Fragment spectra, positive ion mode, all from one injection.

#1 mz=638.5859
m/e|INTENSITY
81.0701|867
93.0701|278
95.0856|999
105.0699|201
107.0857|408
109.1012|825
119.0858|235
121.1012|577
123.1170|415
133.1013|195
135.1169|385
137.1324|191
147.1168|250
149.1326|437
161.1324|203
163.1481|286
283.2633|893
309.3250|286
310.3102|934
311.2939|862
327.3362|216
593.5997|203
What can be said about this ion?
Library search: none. Tentative formulas, best first: C43H76NO2+, score 0.41. Fragments with one fitting formula: 149.1326 C11H17+, 123.1170 C9H15+, 121.1012 C9H13+, 109.1012 C8H13+, 107.0857 C8H11+, 95.0856 C7H11+, 93.0701 C7H9+, 81.0701 C6H9+. Elutes at 6.9 min.

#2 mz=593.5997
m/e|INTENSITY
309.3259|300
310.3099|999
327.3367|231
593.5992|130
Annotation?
[M+H]+ of C38H76N2O2; probably CCCCCCCCCCCCCCCCCC(=O)NCCNC(=O)CCCCCCCCCCCCCCCCC or a near isomer. Likely class: Fatty Acyls. Elutes at 7.0 min.
Chance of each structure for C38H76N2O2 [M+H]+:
- 0.75 CCCCCCCCCCCCCCCCCC(=O)NCCNC(=O)CCCCCCCCCCCCCCCCC
- 0.25 something else

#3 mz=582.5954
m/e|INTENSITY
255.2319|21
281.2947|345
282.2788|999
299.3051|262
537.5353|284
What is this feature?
[M+NH4]+ of C36H72N2O2; a weak lead is N-[2-(hexadecanoylamino)ethyl]octadecanamide, CCCCCCCCCCCCCCCCCC(=O)NCCNC(=O)CCCCCCCCCCCCCCC or something close to it. Elutes at 7.0 min.
Chance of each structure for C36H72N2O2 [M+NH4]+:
- 0.65 N-[2-(hexadecanoylamino)ethyl]octadecanamide, CCCCCCCCCCCCCCCCCC(=O)NCCNC(=O)CCCCCCCCCCCCCCC
- 0.35 something else

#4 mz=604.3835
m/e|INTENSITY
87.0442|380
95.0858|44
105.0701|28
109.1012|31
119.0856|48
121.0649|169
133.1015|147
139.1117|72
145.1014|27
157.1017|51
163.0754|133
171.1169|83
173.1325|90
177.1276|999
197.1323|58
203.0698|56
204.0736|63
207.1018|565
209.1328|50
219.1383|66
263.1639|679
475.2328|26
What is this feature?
Main product ions: 263.1639 C16H23O3+, 177.1276 C12H17O+. Likely Cc1cc(CCC(=O)OCCOCCOCCOC(=O)CCc2cc(C)c(O)c(C(C)(C)C)c2)cc(C(C)(C)C)c1O (C34H50O8, [M+NH4]+). Elutes at 7.0 min.
Chance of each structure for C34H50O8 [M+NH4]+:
- 0.81 Cc1cc(CCC(=O)OCCOCCOCCOC(=O)CCc2cc(C)c(O)c(C(C)(C)C)c2)cc(C(C)(C)C)c1O
- 0.19 something else

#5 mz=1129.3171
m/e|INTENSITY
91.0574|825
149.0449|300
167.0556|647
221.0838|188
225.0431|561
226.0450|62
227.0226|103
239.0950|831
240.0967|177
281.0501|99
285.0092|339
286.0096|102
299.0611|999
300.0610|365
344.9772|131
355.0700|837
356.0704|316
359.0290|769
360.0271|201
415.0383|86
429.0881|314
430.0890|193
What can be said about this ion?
Reads as siloxane background ion. Elutes at 7.0 min.

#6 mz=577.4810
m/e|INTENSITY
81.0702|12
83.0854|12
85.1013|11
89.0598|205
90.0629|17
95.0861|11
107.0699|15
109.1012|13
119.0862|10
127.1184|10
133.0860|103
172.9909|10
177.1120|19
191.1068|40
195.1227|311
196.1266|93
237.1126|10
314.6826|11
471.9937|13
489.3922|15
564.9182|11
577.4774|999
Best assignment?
Fragments: 489.3922 C29H54NaO4+, 195.1227 C8H19O5+, 191.1068 C12H15O2+, 109.1012 C8H13+, 107.0699 C4H11O3+. Best ion formula, uncertain: C34H66NaO5+. Elutes at 7.1 min.

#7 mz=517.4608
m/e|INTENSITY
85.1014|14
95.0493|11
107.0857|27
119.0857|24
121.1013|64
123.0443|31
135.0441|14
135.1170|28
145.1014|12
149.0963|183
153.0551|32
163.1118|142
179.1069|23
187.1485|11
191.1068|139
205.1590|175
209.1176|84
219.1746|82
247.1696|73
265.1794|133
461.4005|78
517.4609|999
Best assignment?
Best ion formula, uncertain: C34H61O3+. Elutes at 7.1 min.

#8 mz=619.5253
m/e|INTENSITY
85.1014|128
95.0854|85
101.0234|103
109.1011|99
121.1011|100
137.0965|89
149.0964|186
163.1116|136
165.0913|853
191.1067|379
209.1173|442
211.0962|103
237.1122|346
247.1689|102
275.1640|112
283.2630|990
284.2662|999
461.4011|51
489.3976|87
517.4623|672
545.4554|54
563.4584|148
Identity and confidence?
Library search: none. No formula scored well. Neutral losses: C4H8 to 563.4584. Fragments with one fitting formula: 101.0234 C4H5O3+, 85.1014 C6H13+. Elutes at 7.1 min.

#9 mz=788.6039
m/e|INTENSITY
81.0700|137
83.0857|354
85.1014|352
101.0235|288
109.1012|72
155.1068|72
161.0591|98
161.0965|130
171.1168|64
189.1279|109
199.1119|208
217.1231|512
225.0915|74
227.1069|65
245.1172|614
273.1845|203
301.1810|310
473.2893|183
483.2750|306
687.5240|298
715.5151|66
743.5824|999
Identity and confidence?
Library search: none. No formula scored well. Neutral losses: CH3NO to 743.5824. Fragments with one fitting formula: 101.0235 C4H5O3+, 85.1014 C6H13+, 83.0857 C6H11+, 81.0700 C6H9+. Elutes at 7.1 min.

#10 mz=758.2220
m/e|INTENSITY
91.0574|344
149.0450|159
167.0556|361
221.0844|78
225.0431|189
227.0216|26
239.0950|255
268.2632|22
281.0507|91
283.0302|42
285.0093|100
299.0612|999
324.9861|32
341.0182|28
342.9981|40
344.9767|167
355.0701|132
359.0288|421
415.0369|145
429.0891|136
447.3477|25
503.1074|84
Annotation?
Reads as siloxane background ion. Elutes at 7.2 min.

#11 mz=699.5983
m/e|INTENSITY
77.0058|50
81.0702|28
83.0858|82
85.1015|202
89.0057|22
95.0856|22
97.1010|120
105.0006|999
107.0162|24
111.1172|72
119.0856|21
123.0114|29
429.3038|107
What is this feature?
Main product ions: 105.0006 C3H5O2S+, 97.1010 C7H13+, 85.1015 C6H13+. Best ion formula, uncertain: C42H83O5S+. Elutes at 7.2 min.
Chance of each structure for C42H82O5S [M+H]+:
- 0.23 octadecyl 3-(3-octadecoxy-3-oxopropyl)sulfinylpropanoate, CCCCCCCCCCCCCCCCCCOC(=O)CCS(=O)CCC(=O)OCCCCCCCCCCCCCCCCCC
- 0.03 CC(C)CCCCCCCCCCCCCCCOC(=O)CC[S+]([O-])CCC(=O)OCCCCCCCCCCCCCCCC(C)C (in silico)
- 0.74 something else

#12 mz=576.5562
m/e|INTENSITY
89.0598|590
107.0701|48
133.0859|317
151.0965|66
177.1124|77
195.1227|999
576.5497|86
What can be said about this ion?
Fragment formulas: 195.1227 C8H19O5+, 151.0965 C6H15O4+. Ion C34H74NO5+, likely [M+NH4]+ of C34H70O5; structure open. Elutes at 7.2 min.
Chance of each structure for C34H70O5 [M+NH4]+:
- 0.17 CCCCCCCCCCCCCCCCCCCCCCCCCCOCCOCCOCCOCCO (in silico)
- 0.07 CCCCCCCCCCCCCOCCOCCOCCOCCOCCCCCCCCCCCCC
- 0.76 something else

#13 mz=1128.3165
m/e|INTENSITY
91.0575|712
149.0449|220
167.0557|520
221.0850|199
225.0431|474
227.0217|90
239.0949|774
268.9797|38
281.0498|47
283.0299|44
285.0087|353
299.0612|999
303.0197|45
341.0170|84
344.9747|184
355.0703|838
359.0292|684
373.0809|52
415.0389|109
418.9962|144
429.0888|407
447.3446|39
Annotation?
Reads as siloxane background ion. Elutes at 7.2 min.

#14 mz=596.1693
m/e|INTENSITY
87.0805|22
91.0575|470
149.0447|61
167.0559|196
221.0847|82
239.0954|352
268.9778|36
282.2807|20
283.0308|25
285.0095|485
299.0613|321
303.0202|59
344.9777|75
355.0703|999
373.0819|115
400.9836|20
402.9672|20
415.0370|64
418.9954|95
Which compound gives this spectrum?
Reads as siloxane background ion. Elutes at 7.2 min.

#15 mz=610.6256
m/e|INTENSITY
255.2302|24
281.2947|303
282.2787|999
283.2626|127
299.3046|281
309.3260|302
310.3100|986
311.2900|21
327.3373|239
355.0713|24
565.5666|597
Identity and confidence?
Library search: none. Tentative formulas, best first: C38H80N3O2+, score 0.68. If right, neutral C38H79N3O2, [M+H]+. Neutral losses: C2H7N to 565.5666. Elutes at 7.2 min.

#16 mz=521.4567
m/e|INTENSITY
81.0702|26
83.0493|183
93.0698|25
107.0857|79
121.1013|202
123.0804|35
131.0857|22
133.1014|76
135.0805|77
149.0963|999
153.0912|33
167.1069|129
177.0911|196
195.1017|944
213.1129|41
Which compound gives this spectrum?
Fragments: 195.1017 C11H15O3+, 177.0911 C11H13O2+, 167.1069 C10H15O2+, 149.0963 C10H13O+, 121.1013 C9H13+, 83.0493 C5H7O+. Best ion formula, uncertain: C33H61O4+. Elutes at 7.2 min.

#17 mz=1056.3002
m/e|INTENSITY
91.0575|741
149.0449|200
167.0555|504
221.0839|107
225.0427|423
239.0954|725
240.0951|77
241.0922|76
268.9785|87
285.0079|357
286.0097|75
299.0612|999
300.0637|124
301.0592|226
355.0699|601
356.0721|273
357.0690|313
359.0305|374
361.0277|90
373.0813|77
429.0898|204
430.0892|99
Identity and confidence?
Reads as siloxane background ion. Elutes at 7.3 min.

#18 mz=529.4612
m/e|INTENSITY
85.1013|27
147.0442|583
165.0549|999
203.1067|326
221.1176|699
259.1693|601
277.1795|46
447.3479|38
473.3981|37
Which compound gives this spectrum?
[M+H]+ of C35H60O3; a weak lead is CCCCCCCCCCCCCCCCCCOC(=O)C=Cc1cc(C(C)(C)C)c(O)c(C(C)(C)C)c1 or something close to it. Elutes at 7.3 min.
Chance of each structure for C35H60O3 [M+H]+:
- 0.70 CCCCCCCCCCCCCCCCCCOC(=O)C=Cc1cc(C(C)(C)C)c(O)c(C(C)(C)C)c1
- 0.30 something else

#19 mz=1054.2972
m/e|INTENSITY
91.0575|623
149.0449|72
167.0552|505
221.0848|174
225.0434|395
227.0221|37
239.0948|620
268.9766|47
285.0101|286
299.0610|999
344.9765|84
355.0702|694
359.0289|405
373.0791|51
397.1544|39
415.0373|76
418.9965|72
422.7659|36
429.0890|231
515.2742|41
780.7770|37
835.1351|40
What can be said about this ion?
Reads as siloxane background ion. Elutes at 7.4 min.

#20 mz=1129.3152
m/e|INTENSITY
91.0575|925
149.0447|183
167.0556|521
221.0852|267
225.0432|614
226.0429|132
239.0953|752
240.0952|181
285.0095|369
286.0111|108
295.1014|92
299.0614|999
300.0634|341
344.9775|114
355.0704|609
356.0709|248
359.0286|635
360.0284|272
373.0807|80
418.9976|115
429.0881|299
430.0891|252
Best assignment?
Reads as siloxane background ion. Elutes at 7.4 min.

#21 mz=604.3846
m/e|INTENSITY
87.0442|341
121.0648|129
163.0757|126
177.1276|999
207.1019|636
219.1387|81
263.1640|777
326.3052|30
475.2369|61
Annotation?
Likely Cc1cc(CCC(=O)OCCOCCOCCOC(=O)CCc2cc(C)c(O)c(C(C)(C)C)c2)cc(C(C)(C)C)c1O (C34H50O8, [M+NH4]+). Elutes at 7.4 min.
Chance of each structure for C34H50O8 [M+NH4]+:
- 0.85 Cc1cc(CCC(=O)OCCOCCOCCOC(=O)CCc2cc(C)c(O)c(C(C)(C)C)c2)cc(C(C)(C)C)c1O
- 0.15 something else

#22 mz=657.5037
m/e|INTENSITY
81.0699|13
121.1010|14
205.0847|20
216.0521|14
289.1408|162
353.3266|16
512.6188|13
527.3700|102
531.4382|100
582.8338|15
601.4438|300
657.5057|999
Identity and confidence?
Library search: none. Tentative formulas, best first: C36H69N2O8+, score 0.10. Neutral losses: C4H8 to 601.4438. Elutes at 7.4 min.

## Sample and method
Instrument: Q-Exactive
Study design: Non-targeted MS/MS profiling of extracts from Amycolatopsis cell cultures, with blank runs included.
Run type: blank
Method: Q-Exactive LC-MS/MS
Title: Amycolatopsis Extracts
Tags: Amycolatopsis, LC-MS/MS, extracts
